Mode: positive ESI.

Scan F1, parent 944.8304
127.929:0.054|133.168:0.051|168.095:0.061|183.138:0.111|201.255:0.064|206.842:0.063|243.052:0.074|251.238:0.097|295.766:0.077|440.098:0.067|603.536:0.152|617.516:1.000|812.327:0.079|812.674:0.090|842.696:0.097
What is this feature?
Ion formula probably C59H110NO7+. Retention time: 658 s. Energy setting: 35.
Annotated peaks: 617.516: C39H69O5+; 603.536: C39H71O4+; 251.238: C17H31O+; 183.138: C11H19O2+

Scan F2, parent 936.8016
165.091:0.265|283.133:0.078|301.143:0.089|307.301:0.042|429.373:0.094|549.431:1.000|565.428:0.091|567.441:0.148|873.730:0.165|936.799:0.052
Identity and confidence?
Ion formula probably C60H106NO6+. Confidence 0.69. Retention time: 658 s. Energy setting: 35.
Annotated peaks: 936.799: precursor; 567.441: C37H59O4+; 565.428: C37H57O4+; 549.431: C37H57O3+; 429.373: C29H49O2+; 307.301: C21H39O+; 301.143: C18H21O4+; 283.133: C18H19O3+; 165.091: C10H13O2+

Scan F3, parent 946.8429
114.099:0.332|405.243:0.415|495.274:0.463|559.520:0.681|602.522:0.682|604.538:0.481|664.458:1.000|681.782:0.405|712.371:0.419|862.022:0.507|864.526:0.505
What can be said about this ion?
Ion formula probably C59H112NO7+. This scan alone may not settle the call. Retention time: 658 s. Energy setting: 35.

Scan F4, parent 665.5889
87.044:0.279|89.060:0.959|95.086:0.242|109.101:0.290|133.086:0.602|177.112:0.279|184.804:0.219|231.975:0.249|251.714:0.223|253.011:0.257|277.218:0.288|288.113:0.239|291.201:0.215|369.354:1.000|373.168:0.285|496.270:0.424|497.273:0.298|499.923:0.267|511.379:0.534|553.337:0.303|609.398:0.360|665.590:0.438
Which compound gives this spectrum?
Ion formula probably C45H77O3+. This scan alone may not settle the call. The spectrum may be mixed. Retention time: 657 s. Energy setting: 35.

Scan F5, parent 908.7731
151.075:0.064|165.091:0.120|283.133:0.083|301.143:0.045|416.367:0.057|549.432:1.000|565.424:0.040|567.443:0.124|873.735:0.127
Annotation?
Ion formula probably C58H102NO6+. Confidence 0.84. Retention time: 655 s. Energy setting: 35.
Annotated peaks: 873.735: C58H97O5+ (loss of H2O + NH3); 567.443: C37H59O4+; 565.424: C37H57O4+; 549.432: C37H57O3+; 301.143: C18H21O4+; 283.133: C18H19O3+; 165.091: C10H13O2+; 151.075: C9H11O2+

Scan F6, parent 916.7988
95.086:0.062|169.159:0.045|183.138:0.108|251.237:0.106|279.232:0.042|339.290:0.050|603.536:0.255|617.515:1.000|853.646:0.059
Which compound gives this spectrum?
Ion formula probably C57H106NO7+. Retention time: 657 s. Energy setting: 35.
Annotated peaks: 617.515: C39H69O5+; 603.536: C39H71O4+; 339.290: C21H39O3+; 279.232: C18H31O2+; 251.237: C17H31O+; 183.138: C11H19O2+; 169.159: C11H21O+; 95.086: C7H11+

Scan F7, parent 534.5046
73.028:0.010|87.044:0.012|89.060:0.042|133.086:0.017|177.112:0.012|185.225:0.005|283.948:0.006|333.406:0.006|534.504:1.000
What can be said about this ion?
Small ions: 89.060 C4H9O2+, 87.044 C4H7O2+, 73.028 C3H5O2+. Possible markers: 89.060 (polyethylene glycol unit). Formula: undetermined. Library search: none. Retention time: 658 s. Energy setting: 35.

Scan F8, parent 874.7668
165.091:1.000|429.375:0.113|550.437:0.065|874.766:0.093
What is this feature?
Ion formula probably C58H100NO4+. Likely class: Prenol lipids. Another ion of the same compound would help confirm this. Confidence 0.88. Retention time: 657 s. Energy setting: 35.
Annotated peaks: 874.766: precursor; 429.375: C29H49O2+; 165.091: C10H13O2+

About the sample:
Species: Homo sapiens
Acquired on: Obitrap ID-X Tribrid
Study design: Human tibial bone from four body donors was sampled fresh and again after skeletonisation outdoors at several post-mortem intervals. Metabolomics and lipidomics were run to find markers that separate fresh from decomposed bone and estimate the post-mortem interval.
Material: tibial bone
Method: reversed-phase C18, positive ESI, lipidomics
Time: 219 days post-mortem
Decomposition stage: Skeletonised
Clinical group: deceased body donor
Title: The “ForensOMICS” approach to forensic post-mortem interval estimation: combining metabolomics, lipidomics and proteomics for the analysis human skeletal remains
